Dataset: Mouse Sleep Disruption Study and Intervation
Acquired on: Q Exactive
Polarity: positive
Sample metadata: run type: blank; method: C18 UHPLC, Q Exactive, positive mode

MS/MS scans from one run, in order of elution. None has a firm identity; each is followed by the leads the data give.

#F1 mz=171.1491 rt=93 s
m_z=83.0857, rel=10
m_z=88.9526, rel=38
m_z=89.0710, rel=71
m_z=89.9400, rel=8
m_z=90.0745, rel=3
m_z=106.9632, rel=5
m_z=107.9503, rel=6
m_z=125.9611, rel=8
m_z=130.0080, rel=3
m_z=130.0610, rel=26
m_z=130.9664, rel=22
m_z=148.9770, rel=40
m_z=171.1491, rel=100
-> Likely formula C9H18N2O ([M+H]+, ion C9H19N2O+).

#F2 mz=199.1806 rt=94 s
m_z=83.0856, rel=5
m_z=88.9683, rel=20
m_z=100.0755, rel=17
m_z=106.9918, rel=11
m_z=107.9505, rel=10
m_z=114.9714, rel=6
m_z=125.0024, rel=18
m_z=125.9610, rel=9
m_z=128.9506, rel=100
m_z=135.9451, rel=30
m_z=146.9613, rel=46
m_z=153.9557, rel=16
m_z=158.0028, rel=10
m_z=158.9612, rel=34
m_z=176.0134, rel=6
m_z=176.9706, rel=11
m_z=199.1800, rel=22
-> Ion formula probably C11H23N2O+. This scan alone may not settle the call. Much of the strong signal is not assigned to this ion.

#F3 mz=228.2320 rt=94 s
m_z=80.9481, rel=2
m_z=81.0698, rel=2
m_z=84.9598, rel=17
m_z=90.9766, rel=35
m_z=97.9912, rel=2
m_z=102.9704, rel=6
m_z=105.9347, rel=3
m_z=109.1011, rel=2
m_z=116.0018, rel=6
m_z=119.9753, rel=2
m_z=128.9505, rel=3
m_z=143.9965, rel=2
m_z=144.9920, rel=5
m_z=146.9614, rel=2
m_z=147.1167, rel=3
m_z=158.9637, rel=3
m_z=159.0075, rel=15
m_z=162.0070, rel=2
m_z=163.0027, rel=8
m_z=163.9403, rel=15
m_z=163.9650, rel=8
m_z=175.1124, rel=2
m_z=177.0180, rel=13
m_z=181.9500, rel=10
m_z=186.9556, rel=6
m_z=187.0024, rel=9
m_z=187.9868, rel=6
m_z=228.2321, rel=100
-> Ion formula probably C14H30NO+. This scan alone may not settle the call.

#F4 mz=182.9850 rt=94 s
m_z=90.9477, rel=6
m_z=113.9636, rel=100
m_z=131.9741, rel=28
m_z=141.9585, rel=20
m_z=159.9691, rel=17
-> Reads as inorganic or metal-containing ion.

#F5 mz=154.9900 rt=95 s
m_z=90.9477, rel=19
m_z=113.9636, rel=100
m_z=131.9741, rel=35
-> Reads as inorganic or metal-containing ion.

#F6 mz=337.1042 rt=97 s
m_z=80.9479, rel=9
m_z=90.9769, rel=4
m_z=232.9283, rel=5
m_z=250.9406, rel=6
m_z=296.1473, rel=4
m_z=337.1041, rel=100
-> Ion formula C18H18NaO5+; adduct and structure open. Another ion of the same compound would help confirm this.

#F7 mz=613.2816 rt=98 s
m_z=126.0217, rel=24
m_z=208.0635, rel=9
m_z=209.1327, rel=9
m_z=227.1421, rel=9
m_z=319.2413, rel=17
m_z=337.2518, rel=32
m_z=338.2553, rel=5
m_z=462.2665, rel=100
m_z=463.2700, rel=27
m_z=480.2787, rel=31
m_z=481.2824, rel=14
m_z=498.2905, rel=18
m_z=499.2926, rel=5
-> [M+NH4]+ of C26H45NO10S2; a weak lead is 3-Sulfocholyltaurine, CC(CCC(=O)NCCS(=O)(=O)O)C1CCC2C3C(O)CC4CC(OS(=O)(=O)O)CCC4(C)C3CC(O)C12C or something close to it. Class: Steroids and steroid derivatives.
Chance of each structure for C26H45NO10S2 [M+NH4]+: 3-Sulfocholyltaurine, CC(CCC(=O)NCCS(=O)(=O)O)C1CCC2C3C(O)CC4CC(OS(=O)(=O)O)CCC4(C)C3CC(O)C12C 0.14 | CC(CCC(=O)NCCS(=O)(=O)O)C1CCC2C3C(OS(=O)(=O)O)CC4CC(O)CCC4(C)C3CC(O)C12C 0.14 | CC(CCC(=O)NCCS(=O)(=O)O)C1CCC2C3C(O)CC4CC(O)CCC4(C)C3CC(OS(=O)(=O)O)C12C (in silico) 0.03 | not listed 0.69
Assigned peaks: 126.0217 C2H8NO3S+ | 208.0635 C7H14NO4S+ | 227.1421 C16H19O+ | 462.2665 C22H40NO9+ | 498.2905 C23H48NO6S2+

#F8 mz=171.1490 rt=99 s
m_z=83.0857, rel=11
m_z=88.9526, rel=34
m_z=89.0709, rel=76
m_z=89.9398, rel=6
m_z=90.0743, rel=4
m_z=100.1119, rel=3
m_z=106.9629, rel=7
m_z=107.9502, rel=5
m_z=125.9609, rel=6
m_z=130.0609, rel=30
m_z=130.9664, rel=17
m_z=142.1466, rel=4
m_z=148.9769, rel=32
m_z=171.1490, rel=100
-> Likely formula C9H18N2O ([M+H]+, ion C9H19N2O+).

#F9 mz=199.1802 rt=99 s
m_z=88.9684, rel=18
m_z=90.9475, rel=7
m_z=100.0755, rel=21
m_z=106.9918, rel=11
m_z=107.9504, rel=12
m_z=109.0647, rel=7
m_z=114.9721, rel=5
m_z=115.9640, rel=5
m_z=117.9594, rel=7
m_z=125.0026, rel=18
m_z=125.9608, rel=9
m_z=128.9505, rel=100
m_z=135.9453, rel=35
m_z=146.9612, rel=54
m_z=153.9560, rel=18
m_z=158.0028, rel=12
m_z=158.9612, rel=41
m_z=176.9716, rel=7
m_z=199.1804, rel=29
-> Ion formula probably C11H23N2O+. Another ion of the same compound would help confirm this. Much of the strong signal is not assigned to this ion.

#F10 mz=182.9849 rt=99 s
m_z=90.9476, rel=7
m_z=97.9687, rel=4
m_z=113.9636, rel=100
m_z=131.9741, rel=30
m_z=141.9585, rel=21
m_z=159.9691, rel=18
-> Reads as inorganic or metal-containing ion.

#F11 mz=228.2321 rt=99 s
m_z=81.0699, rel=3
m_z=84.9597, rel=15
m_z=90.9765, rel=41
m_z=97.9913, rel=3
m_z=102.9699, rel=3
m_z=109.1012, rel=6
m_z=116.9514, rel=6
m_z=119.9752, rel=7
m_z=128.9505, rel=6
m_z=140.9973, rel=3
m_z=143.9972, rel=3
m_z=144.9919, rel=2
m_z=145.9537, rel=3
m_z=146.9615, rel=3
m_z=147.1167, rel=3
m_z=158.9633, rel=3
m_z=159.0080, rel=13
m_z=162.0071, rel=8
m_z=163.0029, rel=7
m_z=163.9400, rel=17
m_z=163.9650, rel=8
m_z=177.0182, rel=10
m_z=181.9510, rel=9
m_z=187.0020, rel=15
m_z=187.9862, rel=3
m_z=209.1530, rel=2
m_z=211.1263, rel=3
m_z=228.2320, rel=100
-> Ion formula probably C14H30NO+. This scan alone may not settle the call. Much of the strong signal is not assigned to this ion.

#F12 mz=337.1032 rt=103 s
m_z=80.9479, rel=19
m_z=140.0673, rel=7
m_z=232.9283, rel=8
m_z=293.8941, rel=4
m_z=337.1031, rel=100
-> Ion formula C18H18NaO5+; adduct and structure open. Another ion of the same compound would help confirm this.

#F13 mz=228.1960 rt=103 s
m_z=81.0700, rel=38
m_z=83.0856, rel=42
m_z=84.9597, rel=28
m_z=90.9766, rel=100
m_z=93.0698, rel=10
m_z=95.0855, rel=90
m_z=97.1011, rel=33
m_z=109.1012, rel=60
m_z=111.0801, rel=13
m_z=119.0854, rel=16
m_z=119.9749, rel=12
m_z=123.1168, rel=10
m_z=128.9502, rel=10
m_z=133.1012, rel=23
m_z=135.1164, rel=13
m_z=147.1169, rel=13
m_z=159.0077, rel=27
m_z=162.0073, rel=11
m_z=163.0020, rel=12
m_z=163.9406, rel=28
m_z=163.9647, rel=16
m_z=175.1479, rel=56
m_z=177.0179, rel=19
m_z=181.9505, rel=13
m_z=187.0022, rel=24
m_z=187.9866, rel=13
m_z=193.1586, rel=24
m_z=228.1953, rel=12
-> Ion formula probably C13H26NO2+.
Assigned peaks: 81.0700 C6H9+ | 83.0856 C6H11+ | 93.0698 C7H9+ | 95.0855 C7H11+ | 97.1011 C7H13+ | 109.1012 C8H13+ | 111.0801 C7H11O+ | 119.0854 C9H11+ | 123.1168 C9H15+ | 133.1012 C10H13+ (C3H13NO2 lost) | 135.1164 C10H15+ (C3H11NO2 lost) | 147.1169 C11H15+ (C2H11NO2 lost) | 175.1479 C13H19+ (2 H2O + NH3 lost) | 193.1586 C13H21O+ (H2O + NH3 lost) | 228.1953 precursor

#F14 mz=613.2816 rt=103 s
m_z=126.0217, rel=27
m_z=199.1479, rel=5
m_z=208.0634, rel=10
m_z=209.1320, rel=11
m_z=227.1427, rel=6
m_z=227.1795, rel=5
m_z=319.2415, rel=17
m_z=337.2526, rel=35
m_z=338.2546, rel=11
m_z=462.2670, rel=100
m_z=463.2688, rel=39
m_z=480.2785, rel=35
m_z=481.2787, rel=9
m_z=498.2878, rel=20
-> [M+NH4]+ of C26H45NO10S2; a weak lead is 3-Sulfocholyltaurine, CC(CCC(=O)NCCS(=O)(=O)O)C1CCC2C3C(O)CC4CC(OS(=O)(=O)O)CCC4(C)C3CC(O)C12C or something close to it. Class: Steroids and steroid derivatives.
Chance of each structure for C26H45NO10S2 [M+NH4]+: 3-Sulfocholyltaurine, CC(CCC(=O)NCCS(=O)(=O)O)C1CCC2C3C(O)CC4CC(OS(=O)(=O)O)CCC4(C)C3CC(O)C12C 0.14 | CC(CCC(=O)NCCS(=O)(=O)O)C1CCC2C3C(OS(=O)(=O)O)CC4CC(O)CCC4(C)C3CC(O)C12C 0.14 | CC(CCC(=O)NCCS(=O)(=O)O)C1CCC2C3C(O)CC4CC(O)CCC4(C)C3CC(OS(=O)(=O)O)C12C (in silico) 0.03 | not listed 0.69
Assigned peaks: 126.0217 C2H8NO3S+ | 199.1479 C15H19+ | 208.0634 C7H14NO4S+ | 227.1427 C16H19O+ | 227.1795 C17H23+ | 481.2787 C22H45N2O5S2+ | 498.2878 C23H48NO6S2+

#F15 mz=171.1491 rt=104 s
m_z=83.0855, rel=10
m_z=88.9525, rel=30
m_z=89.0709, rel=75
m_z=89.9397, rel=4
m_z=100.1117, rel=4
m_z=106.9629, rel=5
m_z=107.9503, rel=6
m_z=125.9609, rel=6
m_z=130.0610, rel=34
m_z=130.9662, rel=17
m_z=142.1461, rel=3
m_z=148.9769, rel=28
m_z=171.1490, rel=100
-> Likely formula C9H18N2O ([M+H]+, ion C9H19N2O+).

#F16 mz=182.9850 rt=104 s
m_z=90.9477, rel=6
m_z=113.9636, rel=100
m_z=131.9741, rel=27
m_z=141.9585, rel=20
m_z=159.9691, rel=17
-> Reads as inorganic or metal-containing ion.

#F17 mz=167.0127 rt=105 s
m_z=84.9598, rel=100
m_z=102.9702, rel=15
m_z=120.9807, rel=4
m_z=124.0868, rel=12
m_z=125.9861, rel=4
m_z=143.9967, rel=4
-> Reads as inorganic or metal-containing ion.

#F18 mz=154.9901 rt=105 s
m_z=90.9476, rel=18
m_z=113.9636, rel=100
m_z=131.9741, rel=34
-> Reads as inorganic or metal-containing ion.

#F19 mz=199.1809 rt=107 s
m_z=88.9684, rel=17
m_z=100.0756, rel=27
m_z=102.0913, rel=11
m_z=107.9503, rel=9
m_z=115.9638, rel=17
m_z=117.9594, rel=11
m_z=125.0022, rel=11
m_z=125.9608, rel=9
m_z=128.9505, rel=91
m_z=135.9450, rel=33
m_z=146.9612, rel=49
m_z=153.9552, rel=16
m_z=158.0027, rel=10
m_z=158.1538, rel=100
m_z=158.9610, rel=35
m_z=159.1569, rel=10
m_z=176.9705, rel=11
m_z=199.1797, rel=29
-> Ion formula probably C11H23N2O+. Another ion of the same compound would help confirm this. Much of the strong signal is not assigned to this ion.
